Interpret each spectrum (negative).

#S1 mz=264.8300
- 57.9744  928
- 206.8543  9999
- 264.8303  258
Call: Likely inorganic or metal-containing ion. A better scan would help confirm this. Confidence 0.78. tR 1.1 min. CE 30.

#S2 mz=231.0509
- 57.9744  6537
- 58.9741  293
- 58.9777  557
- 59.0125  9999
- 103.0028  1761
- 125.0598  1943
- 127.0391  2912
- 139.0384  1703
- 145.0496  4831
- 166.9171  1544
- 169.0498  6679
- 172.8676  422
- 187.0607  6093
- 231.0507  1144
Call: Ion C9H11O7-, likely [M-H]- of C9H12O7; structure open. Confidence 0.85. tR 1.1 min. CE 30.
Candidates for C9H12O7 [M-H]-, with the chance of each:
3-hydroxy-5-oxooxocane-2,3-dicarboxylic acid, O=C1CCCOC(C(=O)O)C(O)(C(=O)O)C1, p=6%
O=C(O)CCCCC(=O)OC(=O)CC(=O)O (in silico), p=4%
not listed, p=90%
Peaks:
59.0125: C2H3O2-
103.0028: C3H3O4-
125.0598: C7H9O2-
127.0391: C6H7O3-
139.0384: C7H7O3- (loss of C2H4O4)
145.0496: C6H9O4- (loss of C3H2O3)
169.0498: C8H9O4- (loss of CH2O3)
187.0607: C8H11O5- (loss of CO2)
231.0507: C9H11O7- (precursor)

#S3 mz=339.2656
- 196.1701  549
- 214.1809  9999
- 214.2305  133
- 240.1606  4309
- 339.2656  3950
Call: [M-H]- of C19H36N2O3; probably CUDA (internal standard), O=C(O)CCCCCCCCCCCNC(=O)NC1CCCCC1 or a near isomer. Confidence 0.75. tR 1.1 min. CE 30.
Candidates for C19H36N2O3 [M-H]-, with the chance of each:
CUDA (internal standard), O=C(O)CCCCCCCCCCCNC(=O)NC1CCCCC1, p=75%
not listed, p=25%
Peaks:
196.1701: C12H22NO-
214.1809: C12H24NO2-
339.2656: C19H35N2O3- (precursor)

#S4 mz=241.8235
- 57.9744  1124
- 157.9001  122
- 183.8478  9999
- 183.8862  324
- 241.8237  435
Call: Likely inorganic or metal-containing ion. A better scan would help confirm this. Confidence 0.78. tR 1.1 min. CE 30.

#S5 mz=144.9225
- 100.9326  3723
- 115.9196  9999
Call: Likely inorganic or metal-containing ion. Confidence 0.80. tR 1.1 min. CE 30.

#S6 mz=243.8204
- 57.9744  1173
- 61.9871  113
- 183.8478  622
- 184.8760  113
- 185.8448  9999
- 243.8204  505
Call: Likely inorganic or metal-containing ion. Confidence 0.80. tR 1.1 min. CE 30.

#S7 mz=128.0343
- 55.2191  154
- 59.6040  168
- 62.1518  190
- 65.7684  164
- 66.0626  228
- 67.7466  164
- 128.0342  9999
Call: Ion formula C5H6NO3-; adduct and structure open. A better scan would help confirm this. tR 1.1 min. CE 30.

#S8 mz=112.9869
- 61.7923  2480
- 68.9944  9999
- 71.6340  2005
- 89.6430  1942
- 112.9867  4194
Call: Ion formula probably C4HO4-. A better scan would help confirm this. The spectrum may be mixed. tR 1.1 min. CE 30.

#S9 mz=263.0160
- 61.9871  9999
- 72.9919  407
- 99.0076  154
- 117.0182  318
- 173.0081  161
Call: Likely inorganic or metal-containing ion. A better scan would help confirm this. Confidence 0.78. tR 1.1 min. CE 30.

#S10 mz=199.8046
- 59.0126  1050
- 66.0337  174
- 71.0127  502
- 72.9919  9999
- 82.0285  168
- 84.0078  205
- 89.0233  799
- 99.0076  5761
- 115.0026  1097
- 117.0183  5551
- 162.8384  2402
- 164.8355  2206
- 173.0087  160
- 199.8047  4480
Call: Likely inorganic or metal-containing ion. A better scan would help confirm this. Confidence 0.78. The spectrum may be mixed. tR 1.2 min. CE 30.

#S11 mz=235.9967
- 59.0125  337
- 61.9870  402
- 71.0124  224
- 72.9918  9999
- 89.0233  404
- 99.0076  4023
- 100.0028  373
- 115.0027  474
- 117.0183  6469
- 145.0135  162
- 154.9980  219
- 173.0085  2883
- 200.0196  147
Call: Ion formula probably C7H7ClNO6-. Confidence 0.66. tR 1.2 min. CE 30.
Peaks:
72.9918: C2HO3-
89.0233: C3H5O3-
99.0076: C4H3O3-
115.0027: C4H3O4-
117.0183: C4H5O4-
173.0085: C6H5O6- (loss of CH2ClN)

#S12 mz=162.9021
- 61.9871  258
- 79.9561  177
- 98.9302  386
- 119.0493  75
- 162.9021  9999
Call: Likely inorganic or metal-containing ion. Confidence 0.80. tR 1.2 min. CE 30.

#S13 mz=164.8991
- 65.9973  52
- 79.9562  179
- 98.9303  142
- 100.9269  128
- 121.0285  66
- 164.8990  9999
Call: Likely inorganic or metal-containing ion. Confidence 0.80. tR 1.2 min. CE 30.

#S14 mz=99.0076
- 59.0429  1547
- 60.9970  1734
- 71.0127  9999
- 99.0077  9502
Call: Ion formula C4H3O3-; adduct and structure open. A better scan would help confirm this. Confidence 0.97. tR 1.2 min. CE 30.
Peaks:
71.0127: C3H3O2- (loss of CO)
99.0077: C4H3O3- (precursor)

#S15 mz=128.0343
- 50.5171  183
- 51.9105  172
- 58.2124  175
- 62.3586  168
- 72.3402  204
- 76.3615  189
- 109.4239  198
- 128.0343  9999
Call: Ion formula C5H6NO3-; adduct and structure open. A better scan would help confirm this. tR 1.2 min. CE 30.

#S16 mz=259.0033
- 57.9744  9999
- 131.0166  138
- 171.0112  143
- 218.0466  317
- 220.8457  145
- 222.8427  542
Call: Likely inorganic or metal-containing ion. Confidence 0.80. tR 1.2 min. CE 30.

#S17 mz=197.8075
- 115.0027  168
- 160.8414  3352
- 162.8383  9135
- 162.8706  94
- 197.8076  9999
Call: Likely inorganic or metal-containing ion. A better scan would help confirm this. Confidence 0.78. tR 1.2 min. CE 30.

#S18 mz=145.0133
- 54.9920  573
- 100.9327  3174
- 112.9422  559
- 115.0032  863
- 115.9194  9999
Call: Ion formula probably C5H5O5-. A better scan would help confirm this. Much of the strong signal is not assigned to this ion. The spectrum may be mixed. tR 1.2 min. CE 30.

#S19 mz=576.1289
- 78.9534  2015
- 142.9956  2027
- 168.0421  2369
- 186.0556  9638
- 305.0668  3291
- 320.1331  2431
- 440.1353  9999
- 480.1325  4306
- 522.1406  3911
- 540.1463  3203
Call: Neutral losses: HCl to 540.1463. tR 1.2 min. CE 30.

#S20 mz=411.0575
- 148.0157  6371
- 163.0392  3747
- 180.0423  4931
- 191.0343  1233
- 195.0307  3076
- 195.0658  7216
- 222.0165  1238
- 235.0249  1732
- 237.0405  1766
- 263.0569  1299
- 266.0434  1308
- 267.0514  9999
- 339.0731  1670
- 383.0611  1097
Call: Ion formula probably C17H15O12-. Confidence 0.69. tR 1.2 min. CE 30.
Peaks:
163.0392: C9H7O3-
191.0343: C10H7O4-
195.0658: C10H11O4-
235.0249: C11H7O6-
237.0405: C11H9O6-
267.0514: C12H11O7-
383.0611: C16H15O11- (loss of CO)

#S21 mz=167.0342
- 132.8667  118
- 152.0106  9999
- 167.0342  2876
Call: Ion C8H7O4-, likely [M-H]- of C8H8O4; structure open. Confidence 0.72. tR 1.2 min. CE 30.
Candidates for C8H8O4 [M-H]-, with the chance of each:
5-Hydroxyvanillin, COc1cc(C=O)cc(O)c1O, p=30%
3,5-dihydroxy-4-methoxybenzaldehyde, COc1c(O)cc(C=O)cc1O, p=5%
2,5-dihydroxy-4-methoxybenzaldehyde, COc1cc(O)c(C=O)cc1O, p=3%
2,4-dihydroxy-3-methoxybenzaldehyde, COc1c(O)ccc(C=O)c1O, p=3%
not listed, p=59%

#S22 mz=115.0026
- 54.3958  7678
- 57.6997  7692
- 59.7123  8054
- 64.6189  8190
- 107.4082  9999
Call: Ion formula C4H3O4-; adduct and structure open. A better scan would help confirm this. tR 1.2 min. CE 30.

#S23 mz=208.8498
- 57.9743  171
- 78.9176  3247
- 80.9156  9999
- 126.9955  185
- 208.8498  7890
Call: Likely inorganic or metal-containing ion. Confidence 0.80. tR 1.2 min. CE 30.

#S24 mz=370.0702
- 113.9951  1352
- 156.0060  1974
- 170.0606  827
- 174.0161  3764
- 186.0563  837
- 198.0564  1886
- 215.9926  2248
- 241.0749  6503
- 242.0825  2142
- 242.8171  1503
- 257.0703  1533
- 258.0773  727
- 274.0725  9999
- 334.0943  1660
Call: Ion formula probably C16H17ClNO7-. This ion alone may not settle the call. tR 1.2 min. CE 30.

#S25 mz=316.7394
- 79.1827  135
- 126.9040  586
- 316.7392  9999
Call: Likely inorganic or metal-containing ion. A better scan would help confirm this. Confidence 0.78. tR 1.2 min. CE 30.

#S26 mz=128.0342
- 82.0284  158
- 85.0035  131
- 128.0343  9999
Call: Ion formula C5H6NO3-; adduct and structure open. A better scan would help confirm this. Confidence 0.98. tR 1.2 min. CE 30.
Peaks:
82.0284: C4H4NO- (loss of CH2O2)
128.0343: C5H6NO3- (precursor)

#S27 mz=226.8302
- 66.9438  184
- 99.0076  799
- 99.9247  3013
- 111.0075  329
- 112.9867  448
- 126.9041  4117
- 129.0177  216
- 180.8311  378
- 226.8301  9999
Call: Likely inorganic or metal-containing ion. Confidence 0.80. tR 1.2 min. CE 30.

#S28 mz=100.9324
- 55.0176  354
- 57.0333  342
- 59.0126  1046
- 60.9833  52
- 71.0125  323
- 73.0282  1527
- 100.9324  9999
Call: Not annotated. tR 1.2 min. CE 30.

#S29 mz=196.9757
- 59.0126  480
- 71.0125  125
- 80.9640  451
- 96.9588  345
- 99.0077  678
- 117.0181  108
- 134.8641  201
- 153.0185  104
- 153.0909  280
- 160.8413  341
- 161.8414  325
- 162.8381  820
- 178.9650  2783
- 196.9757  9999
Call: Likely inorganic or metal-containing ion. Confidence 0.80. tR 1.2 min. CE 30.

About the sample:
Sample origin: Arabidopsis thaliana
Acquired on: Thermo Q Exactive HF hybrid Orbitrap
Method: HILIC amide, negative mode
Material: plant tissue
Project: Arabidopsis Nit1 knockout metabolomics
